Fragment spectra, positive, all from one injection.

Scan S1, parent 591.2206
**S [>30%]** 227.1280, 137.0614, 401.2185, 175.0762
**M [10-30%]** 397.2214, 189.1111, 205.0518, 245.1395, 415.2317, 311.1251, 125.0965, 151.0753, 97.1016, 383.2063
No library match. Formula: undetermined. Low-mass fragments fit 125.0965 C8H13O+, 97.1016 C7H13+. Observed at 5.2 min.

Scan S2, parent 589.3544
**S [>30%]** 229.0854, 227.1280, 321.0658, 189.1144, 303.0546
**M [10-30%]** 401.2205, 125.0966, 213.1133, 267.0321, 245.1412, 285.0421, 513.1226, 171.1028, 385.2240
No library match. Formula: undetermined. Low-mass fragments fit 125.0966 C8H13O+. Observed at 5.4 min.

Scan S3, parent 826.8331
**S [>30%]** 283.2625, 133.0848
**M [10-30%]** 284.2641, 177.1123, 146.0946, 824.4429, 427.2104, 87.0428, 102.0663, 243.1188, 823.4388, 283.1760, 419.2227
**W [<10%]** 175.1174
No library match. Formula: undetermined. Observed at 6.5 min.

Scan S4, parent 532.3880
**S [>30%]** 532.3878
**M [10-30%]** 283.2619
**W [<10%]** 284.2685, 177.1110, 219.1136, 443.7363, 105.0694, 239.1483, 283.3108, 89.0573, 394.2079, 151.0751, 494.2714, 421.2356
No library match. Formula: undetermined. Low-mass fragments fit 105.0694 C8H9+. Observed at 6.7 min.

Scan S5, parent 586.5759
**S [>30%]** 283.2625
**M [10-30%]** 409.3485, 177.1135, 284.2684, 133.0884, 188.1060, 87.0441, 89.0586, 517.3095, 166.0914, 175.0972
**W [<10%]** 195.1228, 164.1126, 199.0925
Best ion formula, uncertain: C36H76NO4+. Observed at 6.8 min.

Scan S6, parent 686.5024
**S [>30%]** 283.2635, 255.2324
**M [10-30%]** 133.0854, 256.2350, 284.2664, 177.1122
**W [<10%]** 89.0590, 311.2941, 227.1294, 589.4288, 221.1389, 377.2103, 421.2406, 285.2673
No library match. Formula candidates: C41H68NO7+ (76% of fragment height); C34H72NO12+ (76% of fragment height). Low-mass fragments fit 89.0590 C4H9O2+. Observed at 6.8 min.

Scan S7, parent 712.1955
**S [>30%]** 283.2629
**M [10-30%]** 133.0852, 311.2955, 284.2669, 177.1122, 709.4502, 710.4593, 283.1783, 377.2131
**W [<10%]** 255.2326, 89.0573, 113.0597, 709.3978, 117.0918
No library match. Formula candidates: C24H42NO21S+ (66% of fragment height). Low-mass fragments fit 117.0918 C6H13O2+. Observed at 6.8 min.

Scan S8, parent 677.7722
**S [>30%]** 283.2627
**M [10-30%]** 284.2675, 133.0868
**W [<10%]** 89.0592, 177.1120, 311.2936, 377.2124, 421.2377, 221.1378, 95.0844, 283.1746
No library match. Formula: undetermined. Low-mass fragments fit 133.0868 C6H13O3+, 89.0592 C4H9O2+. Observed at 7.0 min.

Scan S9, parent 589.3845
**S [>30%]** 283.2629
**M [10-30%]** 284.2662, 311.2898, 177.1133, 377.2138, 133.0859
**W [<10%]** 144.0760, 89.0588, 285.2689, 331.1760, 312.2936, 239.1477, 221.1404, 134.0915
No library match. Formula: undetermined. Low-mass fragments fit 144.0760 C5H10N3O2+, 89.0588 C4H9O2+. Observed at 7.1 min.

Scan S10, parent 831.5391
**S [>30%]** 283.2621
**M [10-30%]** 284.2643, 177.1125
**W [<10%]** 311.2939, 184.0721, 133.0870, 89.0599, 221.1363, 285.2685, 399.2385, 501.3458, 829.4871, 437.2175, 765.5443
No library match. Formula: undetermined. Low-mass fragments fit 133.0870 C6H13O3+, 89.0599 C4H9O2+. Observed at 7.1 min.

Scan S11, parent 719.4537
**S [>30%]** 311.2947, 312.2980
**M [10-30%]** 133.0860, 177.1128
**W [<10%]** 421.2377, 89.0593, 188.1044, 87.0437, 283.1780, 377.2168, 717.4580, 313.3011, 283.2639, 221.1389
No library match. Formula: undetermined. Low-mass fragments fit 89.0593 C4H9O2+, 87.0437 C4H7O2+. Observed at 7.3 min.

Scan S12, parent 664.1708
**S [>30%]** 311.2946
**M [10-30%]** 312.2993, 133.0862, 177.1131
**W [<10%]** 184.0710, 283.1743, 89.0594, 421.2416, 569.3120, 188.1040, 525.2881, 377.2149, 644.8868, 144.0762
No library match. Formula: undetermined. Low-mass fragments fit 133.0862 C6H13O3+, 89.0594 C4H9O2+. Observed at 7.3 min.

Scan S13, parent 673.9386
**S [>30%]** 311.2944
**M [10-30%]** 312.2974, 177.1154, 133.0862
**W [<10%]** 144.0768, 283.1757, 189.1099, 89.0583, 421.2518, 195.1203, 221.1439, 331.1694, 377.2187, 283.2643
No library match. Formula: undetermined. Observed at 7.4 min.

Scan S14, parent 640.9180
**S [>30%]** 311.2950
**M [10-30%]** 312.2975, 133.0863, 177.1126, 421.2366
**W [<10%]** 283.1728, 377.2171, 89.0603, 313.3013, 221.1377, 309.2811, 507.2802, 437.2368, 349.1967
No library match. Formula: undetermined. Low-mass fragments fit 133.0863 C6H13O3+, 89.0603 C4H9O2+. Observed at 7.4 min.

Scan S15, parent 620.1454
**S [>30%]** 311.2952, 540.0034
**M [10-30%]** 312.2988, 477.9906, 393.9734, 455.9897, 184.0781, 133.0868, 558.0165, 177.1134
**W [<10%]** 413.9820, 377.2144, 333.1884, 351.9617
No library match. Formula: undetermined. Low-mass fragments fit 133.0868 C6H13O3+. Observed at 7.4 min.

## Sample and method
Organism or sample type: Homo sapiens
Acquired on: maXis
Preparation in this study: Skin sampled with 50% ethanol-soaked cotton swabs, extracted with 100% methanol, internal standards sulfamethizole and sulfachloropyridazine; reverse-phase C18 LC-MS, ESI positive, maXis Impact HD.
Sample: side: Right; clinical group: transplant recipients, chronic illness; method: reverse phase C18, ESI positive, maXis Impact HD; treatment: immunosuppressant therapy after organ transplant; extract: methanol 100%; time: lab visit; material: hand skin swab
Title: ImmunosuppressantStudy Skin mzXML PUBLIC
